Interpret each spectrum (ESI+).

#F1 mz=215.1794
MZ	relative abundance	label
215.1795	1.00	C16H23+ precursor
151.9388	0.54
159.1166	0.31	C12H15+ (loss of C4H8)
131.0857	0.29	C10H11+ (loss of C6H12)
145.1007	0.24	C11H13+ (loss of C5H10)
133.9297	0.24
173.1326	0.22	C13H17+ (loss of C3H6)
133.1008	0.07	C10H13+ (loss of C6H10)
121.1008	0.06	C9H13+ (loss of C7H10)
107.0854	0.06	C8H11+ (loss of C8H12)
149.9401	0.05
87.9771	0.05
109.1013	0.04	C8H13+ (loss of C8H10)
93.0693	0.04	C7H9+ (loss of C9H14)
Interpretation: Composition C16H23+; not identified further. Retention 482 s.

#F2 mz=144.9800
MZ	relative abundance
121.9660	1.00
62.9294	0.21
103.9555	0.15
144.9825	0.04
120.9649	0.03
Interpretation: Reads as inorganic or metal-containing ion. A better scan would help confirm this. Retention 486 s.

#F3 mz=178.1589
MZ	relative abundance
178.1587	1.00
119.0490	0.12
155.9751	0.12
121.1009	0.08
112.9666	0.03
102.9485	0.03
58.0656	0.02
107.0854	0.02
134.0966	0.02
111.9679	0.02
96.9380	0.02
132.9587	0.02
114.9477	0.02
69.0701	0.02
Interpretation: Composition C12H20N+; not identified further. Retention 486 s.

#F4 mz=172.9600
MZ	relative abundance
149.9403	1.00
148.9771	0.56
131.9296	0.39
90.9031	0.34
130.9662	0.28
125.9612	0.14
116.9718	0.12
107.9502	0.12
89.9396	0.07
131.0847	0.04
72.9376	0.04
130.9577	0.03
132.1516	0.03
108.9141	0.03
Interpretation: Reads as inorganic or metal-containing ion. Retention 488 s.

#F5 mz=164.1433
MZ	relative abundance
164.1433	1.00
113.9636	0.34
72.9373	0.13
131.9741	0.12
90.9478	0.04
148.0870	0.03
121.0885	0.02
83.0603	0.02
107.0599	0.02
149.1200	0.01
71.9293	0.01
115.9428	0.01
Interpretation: Reads as inorganic or metal-containing ion. Retention 490 s.

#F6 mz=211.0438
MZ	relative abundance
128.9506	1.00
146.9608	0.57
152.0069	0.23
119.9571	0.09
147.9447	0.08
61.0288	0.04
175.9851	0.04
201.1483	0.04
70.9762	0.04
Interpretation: Reads as inorganic or metal-containing ion. Retention 493 s.

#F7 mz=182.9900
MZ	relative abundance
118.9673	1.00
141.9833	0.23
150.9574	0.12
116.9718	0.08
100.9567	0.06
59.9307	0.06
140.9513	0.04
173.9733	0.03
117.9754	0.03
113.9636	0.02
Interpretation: Reads as inorganic or metal-containing ion. Retention 494 s.

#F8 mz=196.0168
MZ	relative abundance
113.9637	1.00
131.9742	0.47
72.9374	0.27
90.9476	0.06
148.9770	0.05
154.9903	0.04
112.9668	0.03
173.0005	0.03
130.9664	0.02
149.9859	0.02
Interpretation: Reads as inorganic or metal-containing ion. Retention 495 s.

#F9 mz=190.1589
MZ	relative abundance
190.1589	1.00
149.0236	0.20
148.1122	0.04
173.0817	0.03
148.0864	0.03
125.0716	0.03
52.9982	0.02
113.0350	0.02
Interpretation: Composition C13H20N+; not identified further. A better scan would help confirm this. Retention 497 s.

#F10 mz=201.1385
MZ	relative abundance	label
201.1386	1.00	C13H17N2+ precursor
159.1166	0.11	C12H15+ (loss of CH2N2)
145.1013	0.11	C11H13+ (loss of C2H4N2)
98.9840	0.03
110.0903	0.03
57.0703	0.02	C4H9+ (loss of C9H8N2)
70.9106	0.02
Interpretation: C13H17N2+; most likely C13H16N2 as [M+H]+. No structure assigned. Retention 499 s.
Ranked candidates for C13H16N2 [M+H]+: C=NC=NC1=C(C)C=CCC=CC=CC1 0.10; 1,3-diethyl-5-methylcyclohexa-3,5-diene-1,2-dicarbonitrile, CCC1=CC(C)=CC(C#N)(CC)C1C#N 0.04; none of these 0.86

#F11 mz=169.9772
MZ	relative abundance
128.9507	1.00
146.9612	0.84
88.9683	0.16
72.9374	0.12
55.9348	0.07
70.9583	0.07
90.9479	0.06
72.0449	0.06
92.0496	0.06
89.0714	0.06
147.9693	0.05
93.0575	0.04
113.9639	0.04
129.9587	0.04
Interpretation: Reads as inorganic or metal-containing ion. Retention 500 s.

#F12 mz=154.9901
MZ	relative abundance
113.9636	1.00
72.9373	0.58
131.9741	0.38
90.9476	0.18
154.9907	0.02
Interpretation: Reads as inorganic or metal-containing ion. Retention 502 s.

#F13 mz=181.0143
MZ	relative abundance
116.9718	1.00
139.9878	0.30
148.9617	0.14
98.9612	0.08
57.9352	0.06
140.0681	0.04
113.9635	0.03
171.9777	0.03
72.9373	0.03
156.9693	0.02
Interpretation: Reads as inorganic or metal-containing ion. Retention 503 s.

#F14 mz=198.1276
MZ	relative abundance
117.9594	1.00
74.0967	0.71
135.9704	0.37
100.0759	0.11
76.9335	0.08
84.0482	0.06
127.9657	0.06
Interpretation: Composition C14H16N+; not identified further. A better scan would help confirm this. Much of the strong signal is not assigned to this ion. Retention 503 s.

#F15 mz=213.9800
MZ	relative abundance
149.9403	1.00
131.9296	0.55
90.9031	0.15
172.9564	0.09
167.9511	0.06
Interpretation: Reads as inorganic or metal-containing ion. Retention 504 s.

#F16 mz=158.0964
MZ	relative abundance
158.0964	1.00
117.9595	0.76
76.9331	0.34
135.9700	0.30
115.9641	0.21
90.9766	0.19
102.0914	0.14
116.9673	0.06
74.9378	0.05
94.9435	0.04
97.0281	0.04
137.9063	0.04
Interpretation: Reads as inorganic or metal-containing ion. Retention 506 s.

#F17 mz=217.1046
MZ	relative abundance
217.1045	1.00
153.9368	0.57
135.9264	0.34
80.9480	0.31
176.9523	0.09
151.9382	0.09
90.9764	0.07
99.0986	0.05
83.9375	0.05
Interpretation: Reads as inorganic or metal-containing ion. Retention 509 s.

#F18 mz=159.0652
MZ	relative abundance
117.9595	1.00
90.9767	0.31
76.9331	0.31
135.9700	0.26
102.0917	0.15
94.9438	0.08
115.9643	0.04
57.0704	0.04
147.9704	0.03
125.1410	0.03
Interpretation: Reads as inorganic or metal-containing ion. Retention 510 s.

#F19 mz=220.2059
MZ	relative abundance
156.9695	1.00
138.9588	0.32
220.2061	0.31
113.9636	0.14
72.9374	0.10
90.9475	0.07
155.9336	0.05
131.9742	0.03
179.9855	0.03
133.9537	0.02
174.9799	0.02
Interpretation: Reads as inorganic or metal-containing ion. Retention 511 s.

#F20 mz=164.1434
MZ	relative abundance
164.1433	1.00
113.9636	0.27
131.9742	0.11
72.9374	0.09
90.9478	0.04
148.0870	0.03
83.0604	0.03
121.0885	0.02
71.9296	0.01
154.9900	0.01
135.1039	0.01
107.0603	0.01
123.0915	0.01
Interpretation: Reads as inorganic or metal-containing ion. Retention 511 s.

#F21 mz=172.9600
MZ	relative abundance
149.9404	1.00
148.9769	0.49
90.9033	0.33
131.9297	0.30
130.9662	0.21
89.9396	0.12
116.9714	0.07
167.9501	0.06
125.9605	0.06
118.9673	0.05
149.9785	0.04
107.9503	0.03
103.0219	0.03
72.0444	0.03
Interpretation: Reads as inorganic or metal-containing ion. Retention 512 s.

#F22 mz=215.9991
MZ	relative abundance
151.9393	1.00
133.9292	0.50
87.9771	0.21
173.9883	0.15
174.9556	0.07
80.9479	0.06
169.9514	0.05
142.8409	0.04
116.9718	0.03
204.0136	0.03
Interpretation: Reads as inorganic or metal-containing ion. Retention 517 s.

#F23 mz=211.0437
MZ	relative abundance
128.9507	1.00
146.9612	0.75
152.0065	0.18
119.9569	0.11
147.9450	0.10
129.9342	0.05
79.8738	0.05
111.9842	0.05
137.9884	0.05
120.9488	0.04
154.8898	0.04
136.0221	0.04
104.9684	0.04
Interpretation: Reads as inorganic or metal-containing ion. Retention 520 s.

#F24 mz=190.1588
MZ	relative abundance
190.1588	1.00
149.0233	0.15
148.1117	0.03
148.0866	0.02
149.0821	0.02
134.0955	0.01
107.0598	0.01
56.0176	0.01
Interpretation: Composition C13H20N+; not identified further. A better scan would help confirm this. Retention 523 s.

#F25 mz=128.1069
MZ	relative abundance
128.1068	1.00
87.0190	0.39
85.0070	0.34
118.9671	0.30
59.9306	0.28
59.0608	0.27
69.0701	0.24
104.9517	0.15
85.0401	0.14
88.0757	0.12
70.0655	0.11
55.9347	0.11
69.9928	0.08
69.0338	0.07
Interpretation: Tentative composition C7H14NO+. Retention 524 s.

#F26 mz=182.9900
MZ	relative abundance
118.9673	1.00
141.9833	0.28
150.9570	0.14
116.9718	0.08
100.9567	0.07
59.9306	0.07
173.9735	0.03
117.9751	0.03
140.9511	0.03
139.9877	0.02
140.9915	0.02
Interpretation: Reads as inorganic or metal-containing ion. Retention 524 s.

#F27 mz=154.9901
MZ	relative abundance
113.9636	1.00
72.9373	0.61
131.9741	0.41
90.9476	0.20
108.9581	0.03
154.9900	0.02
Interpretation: Reads as inorganic or metal-containing ion. Retention 525 s.

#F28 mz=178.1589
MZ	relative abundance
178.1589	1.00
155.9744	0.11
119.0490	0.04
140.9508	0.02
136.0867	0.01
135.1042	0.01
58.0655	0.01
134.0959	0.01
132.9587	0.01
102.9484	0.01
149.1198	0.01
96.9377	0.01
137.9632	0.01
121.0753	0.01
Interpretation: Composition C12H20N+; not identified further. A better scan would help confirm this. Retention 527 s.

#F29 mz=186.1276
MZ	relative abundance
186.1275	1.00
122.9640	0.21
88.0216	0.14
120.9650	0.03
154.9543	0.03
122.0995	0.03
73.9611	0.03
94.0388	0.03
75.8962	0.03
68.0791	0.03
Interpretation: Reads as inorganic or metal-containing ion. A better scan would help confirm this. Retention 528 s.

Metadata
Organism or sample type: Rattus
MS platform: Q Exactive
Preparation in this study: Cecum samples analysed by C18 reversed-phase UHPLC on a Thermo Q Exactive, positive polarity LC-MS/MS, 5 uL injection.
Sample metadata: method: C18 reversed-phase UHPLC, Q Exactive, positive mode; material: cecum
Study: SEED - Rat Cecum
